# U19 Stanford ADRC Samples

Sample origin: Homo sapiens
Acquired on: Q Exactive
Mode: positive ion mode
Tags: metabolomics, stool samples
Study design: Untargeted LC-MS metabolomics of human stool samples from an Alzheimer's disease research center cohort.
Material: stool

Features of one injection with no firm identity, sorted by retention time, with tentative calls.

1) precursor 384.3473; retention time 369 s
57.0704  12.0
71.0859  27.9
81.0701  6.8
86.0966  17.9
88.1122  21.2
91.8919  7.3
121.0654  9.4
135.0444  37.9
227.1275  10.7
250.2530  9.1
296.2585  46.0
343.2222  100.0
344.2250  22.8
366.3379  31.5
C23H46NO3+; most likely C23H45NO3 as [M+H]+. No structure assigned.

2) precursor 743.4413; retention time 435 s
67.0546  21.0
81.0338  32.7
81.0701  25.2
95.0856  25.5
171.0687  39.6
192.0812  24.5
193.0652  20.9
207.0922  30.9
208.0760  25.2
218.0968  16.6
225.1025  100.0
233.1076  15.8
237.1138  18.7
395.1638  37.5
Low-mass fragments fit 95.0856 C7H11+, 81.0701 C6H9+, 81.0338 C5H5O+, 67.0546 C5H7+.

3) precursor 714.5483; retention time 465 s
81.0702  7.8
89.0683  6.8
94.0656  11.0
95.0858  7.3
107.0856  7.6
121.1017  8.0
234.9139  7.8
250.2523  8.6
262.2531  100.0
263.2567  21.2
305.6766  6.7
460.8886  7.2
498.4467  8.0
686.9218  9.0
Low-mass fragments fit 121.1017 C9H13+, 107.0856 C8H11+, 95.0858 C7H11+, 94.0656 C6H8N+, 81.0702 C6H9+.
